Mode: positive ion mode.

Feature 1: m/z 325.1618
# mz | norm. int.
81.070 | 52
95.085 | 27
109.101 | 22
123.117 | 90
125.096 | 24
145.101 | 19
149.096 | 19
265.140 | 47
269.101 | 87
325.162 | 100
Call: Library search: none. Formula: undetermined. Fragments with one fitting formula: 149.096 C10H13O+, 125.096 C8H13O+, 123.117 C9H15+, 109.101 C8H13+, 95.085 C7H11+, 81.070 C6H9+. It comes off at 567 s.

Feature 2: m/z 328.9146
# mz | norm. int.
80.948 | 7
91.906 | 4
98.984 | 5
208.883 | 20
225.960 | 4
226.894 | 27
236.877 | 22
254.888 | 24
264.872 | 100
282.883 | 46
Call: Likely inorganic or metal-containing ion. Confidence 0.80. It comes off at 894 s.

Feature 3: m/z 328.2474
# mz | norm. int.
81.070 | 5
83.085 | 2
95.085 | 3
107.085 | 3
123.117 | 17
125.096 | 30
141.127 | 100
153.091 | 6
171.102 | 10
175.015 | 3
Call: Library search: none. Formula: undetermined. Fragments with one fitting formula: 171.102 C9H15O3+, 141.127 C9H17O+, 125.096 C8H13O+, 123.117 C9H15+, 81.070 C6H9+. It comes off at 611 s.

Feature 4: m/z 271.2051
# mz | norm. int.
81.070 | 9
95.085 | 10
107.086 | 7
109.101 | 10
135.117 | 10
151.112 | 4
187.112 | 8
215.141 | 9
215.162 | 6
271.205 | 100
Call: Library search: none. Formula: undetermined. Fragments with one fitting formula: 151.112 C10H15O+, 135.117 C10H15+, 109.101 C8H13+, 107.086 C8H11+, 95.085 C7H11+, 81.070 C6H9+. It comes off at 659 s.

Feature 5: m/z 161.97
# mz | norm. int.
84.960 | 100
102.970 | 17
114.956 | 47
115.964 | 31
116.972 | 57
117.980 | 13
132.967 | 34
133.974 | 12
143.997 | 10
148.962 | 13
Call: Likely inorganic or metal-containing ion. Confidence 0.80. It comes off at 843 s.

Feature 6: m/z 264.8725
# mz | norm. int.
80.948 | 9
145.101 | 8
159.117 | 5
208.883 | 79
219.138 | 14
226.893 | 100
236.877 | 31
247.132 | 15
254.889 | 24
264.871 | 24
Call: Likely inorganic or metal-containing ion. Confidence 0.80. It comes off at 838 s.

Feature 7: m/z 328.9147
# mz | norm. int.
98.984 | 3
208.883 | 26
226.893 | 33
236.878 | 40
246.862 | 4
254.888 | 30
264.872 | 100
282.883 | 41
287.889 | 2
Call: Likely inorganic or metal-containing ion. Confidence 0.80. It comes off at 843 s.

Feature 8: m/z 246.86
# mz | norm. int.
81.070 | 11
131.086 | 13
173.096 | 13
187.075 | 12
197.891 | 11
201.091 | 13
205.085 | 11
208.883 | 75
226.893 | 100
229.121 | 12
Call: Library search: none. Formula: undetermined. It comes off at 849 s.

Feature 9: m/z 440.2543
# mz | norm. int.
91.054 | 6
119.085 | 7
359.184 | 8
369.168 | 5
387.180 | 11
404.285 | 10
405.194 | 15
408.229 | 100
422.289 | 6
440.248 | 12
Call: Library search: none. Formula: undetermined. Fragments with one fitting formula: 119.085 C9H11+, 91.054 C7H7+. It comes off at 394 s.

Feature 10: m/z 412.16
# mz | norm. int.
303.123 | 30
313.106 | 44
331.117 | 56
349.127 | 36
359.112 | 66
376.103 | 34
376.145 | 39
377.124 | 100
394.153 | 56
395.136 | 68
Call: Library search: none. Formula: undetermined. It comes off at 177 s.

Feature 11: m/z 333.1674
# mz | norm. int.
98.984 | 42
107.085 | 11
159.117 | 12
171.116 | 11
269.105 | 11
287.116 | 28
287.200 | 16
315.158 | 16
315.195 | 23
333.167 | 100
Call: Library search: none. Formula: undetermined. Fragments with one fitting formula: 171.116 C13H15+, 159.117 C12H15+, 107.085 C8H11+. It comes off at 557 s.

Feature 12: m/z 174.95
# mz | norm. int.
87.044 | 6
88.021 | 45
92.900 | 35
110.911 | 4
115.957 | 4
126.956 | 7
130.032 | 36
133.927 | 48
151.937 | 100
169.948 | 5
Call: Likely inorganic or metal-containing ion. Confidence 0.80. It comes off at 841 s.

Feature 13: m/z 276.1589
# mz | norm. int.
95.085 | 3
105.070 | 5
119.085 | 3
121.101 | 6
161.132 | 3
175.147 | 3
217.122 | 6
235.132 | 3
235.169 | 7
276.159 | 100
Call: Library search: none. Formula: undetermined. Fragments with one fitting formula: 161.132 C12H17+, 121.101 C9H13+, 119.085 C9H11+, 105.070 C8H9+, 95.085 C7H11+. It comes off at 608 s.

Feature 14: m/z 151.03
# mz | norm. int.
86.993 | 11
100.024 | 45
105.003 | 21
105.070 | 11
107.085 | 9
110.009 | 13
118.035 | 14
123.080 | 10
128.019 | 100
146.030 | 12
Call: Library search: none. Formula: undetermined. It comes off at 841 s.

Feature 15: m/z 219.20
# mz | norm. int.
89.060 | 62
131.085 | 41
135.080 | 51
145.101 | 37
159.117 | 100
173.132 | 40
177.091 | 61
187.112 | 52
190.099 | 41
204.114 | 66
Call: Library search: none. Formula: undetermined. It comes off at 570 s.

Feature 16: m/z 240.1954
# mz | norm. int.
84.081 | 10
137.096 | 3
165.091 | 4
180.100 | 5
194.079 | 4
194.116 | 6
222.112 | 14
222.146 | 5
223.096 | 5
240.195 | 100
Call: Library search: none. Formula: undetermined. Fragments with one fitting formula: 137.096 C9H13O+, 84.081 C5H10N+. It comes off at 242 s.

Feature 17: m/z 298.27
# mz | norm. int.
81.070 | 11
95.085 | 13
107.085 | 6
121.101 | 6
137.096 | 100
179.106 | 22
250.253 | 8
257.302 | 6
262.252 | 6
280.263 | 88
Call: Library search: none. Formula: undetermined. Fragments with one fitting formula: 95.085 C7H11+, 81.070 C6H9+. It comes off at 587 s.

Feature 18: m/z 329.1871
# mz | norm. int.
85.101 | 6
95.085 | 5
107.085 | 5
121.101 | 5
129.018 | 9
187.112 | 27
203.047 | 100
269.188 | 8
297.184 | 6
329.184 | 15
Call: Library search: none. Formula: undetermined. Fragments with one fitting formula: 129.018 C5H5O4+, 85.101 C6H13+. It comes off at 645 s.

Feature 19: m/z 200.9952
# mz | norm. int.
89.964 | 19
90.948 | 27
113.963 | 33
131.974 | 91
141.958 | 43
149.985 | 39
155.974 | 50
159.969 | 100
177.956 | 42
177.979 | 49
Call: Likely inorganic or metal-containing ion. Confidence 0.80. It comes off at 840 s.

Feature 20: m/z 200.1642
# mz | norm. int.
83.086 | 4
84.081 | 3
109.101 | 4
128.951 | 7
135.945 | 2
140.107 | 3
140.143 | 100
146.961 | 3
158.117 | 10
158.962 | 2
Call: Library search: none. Formula: undetermined. Fragments with one fitting formula: 158.117 C8H16NO2+, 140.143 C9H18N+. It comes off at 302 s.

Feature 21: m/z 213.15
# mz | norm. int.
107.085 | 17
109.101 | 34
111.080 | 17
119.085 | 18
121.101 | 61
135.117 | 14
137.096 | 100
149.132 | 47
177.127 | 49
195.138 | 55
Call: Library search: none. Formula: undetermined. Fragments with one fitting formula: 149.132 C11H17+, 137.096 C9H13O+, 135.117 C10H15+, 121.101 C9H13+, 111.080 C7H11O+, 109.101 C8H13+, 107.085 C8H11+. It comes off at 406 s.

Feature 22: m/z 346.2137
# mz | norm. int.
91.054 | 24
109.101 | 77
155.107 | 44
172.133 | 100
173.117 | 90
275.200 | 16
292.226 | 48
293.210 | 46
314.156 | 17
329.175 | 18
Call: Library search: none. Formula: undetermined. Fragments with one fitting formula: 173.117 C9H17O3+, 172.133 C9H18NO2+, 155.107 C9H15O2+, 109.101 C8H13+, 91.054 C7H7+. It comes off at 554 s.

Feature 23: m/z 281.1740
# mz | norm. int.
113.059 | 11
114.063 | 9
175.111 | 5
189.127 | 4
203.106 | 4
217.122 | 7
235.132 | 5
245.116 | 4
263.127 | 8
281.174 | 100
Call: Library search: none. Formula: undetermined. Fragments with one fitting formula: 113.059 C6H9O2+. It comes off at 297 s.

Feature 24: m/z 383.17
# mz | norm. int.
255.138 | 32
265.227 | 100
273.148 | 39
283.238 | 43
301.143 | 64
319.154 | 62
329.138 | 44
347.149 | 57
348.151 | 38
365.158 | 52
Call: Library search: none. Formula: undetermined. It comes off at 312 s.

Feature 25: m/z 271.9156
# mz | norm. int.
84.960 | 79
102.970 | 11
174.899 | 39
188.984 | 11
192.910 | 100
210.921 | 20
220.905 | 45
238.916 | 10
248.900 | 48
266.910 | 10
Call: Likely inorganic or metal-containing ion. Confidence 0.80. It comes off at 841 s.

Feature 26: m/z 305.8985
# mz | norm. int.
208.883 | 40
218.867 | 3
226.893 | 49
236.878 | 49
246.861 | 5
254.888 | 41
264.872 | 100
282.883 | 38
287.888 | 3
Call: Likely inorganic or metal-containing ion. Confidence 0.80. It comes off at 844 s.

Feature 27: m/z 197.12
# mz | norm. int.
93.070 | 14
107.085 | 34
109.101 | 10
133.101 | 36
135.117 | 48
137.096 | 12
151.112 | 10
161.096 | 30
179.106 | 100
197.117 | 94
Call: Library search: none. Formula: undetermined. It comes off at 286 s.

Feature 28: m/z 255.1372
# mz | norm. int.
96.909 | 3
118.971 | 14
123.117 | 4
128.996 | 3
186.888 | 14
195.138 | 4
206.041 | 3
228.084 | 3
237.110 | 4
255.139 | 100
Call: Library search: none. Formula: undetermined. Fragments with one fitting formula: 123.117 C9H15+. It comes off at 784 s.

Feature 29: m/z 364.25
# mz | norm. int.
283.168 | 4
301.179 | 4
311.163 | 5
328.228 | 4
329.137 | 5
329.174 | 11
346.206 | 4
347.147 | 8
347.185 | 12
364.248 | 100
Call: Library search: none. Formula: undetermined. It comes off at 420 s.

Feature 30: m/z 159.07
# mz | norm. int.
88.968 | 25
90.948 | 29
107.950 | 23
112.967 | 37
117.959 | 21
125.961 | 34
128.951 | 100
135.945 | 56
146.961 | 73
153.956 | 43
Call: Likely inorganic or metal-containing ion. Confidence 0.80. It comes off at 900 s.

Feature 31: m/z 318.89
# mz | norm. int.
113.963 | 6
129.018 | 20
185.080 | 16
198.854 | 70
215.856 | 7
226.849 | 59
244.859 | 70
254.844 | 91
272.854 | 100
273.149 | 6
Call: Likely inorganic or metal-containing ion. Confidence 0.80. It comes off at 846 s.

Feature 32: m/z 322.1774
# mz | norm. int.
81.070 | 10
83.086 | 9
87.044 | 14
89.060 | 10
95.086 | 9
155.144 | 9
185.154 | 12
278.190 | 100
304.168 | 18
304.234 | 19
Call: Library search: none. Formula: undetermined. Fragments with one fitting formula: 155.144 C10H19O+, 95.086 C7H11+, 89.060 C4H9O2+, 87.044 C4H7O2+, 83.086 C6H11+, 81.070 C6H9+. It comes off at 624 s.
